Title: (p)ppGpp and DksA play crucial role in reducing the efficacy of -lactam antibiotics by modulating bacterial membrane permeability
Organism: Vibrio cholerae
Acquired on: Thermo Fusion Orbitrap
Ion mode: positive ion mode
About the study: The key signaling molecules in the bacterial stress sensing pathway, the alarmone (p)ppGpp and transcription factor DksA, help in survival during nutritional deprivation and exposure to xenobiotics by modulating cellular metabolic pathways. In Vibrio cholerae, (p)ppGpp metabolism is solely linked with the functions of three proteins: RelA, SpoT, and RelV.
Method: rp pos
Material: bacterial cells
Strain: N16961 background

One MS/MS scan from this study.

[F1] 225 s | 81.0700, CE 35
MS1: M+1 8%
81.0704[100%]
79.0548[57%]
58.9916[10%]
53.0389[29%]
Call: Tentative composition C6H9+.
